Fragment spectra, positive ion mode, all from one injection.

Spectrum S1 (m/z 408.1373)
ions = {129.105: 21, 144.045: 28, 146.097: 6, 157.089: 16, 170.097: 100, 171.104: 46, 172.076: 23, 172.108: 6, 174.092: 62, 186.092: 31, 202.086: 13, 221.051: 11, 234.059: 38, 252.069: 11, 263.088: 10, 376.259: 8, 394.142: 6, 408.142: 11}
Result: Ion C22H22N3O3S+, likely [M+H]+ of C22H21N3O3S; structure open. Likely class: Naphthalenes. (p = 0.75). Retention time: 21.8 min.
Peaks:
- 144.045 C9H6NO+
- 146.097 C10H12N+
- 157.089 C11H11N+•
- 172.076 C11H10NO+
- 186.092 C12H12NO+
- 202.086 C12H12NO2+
- 221.051 C11H11NO2S+•
- 234.059 C12H12NO2S+ (C10H10N2O lost)
- 408.142 C22H22N3O3S+ (precursor)

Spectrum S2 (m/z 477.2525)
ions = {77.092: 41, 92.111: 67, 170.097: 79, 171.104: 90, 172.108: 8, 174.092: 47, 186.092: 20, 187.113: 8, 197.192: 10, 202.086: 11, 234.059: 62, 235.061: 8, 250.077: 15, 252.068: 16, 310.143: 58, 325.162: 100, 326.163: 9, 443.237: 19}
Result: No confident match or formula. Retention time: 21.8 min.

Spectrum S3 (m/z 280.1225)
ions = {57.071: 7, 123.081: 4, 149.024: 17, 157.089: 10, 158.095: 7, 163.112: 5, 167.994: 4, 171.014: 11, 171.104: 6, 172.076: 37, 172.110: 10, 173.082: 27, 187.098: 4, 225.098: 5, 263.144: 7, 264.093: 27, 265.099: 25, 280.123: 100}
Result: Fragments with one fitting formula: 123.081 C8H11O+, 57.071 C4H9+. Retention time: 21.8 min.

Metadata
Source given for the study: environmental samples
Material: fracking fluid
Method: amino acid targeted analysis
Dataset: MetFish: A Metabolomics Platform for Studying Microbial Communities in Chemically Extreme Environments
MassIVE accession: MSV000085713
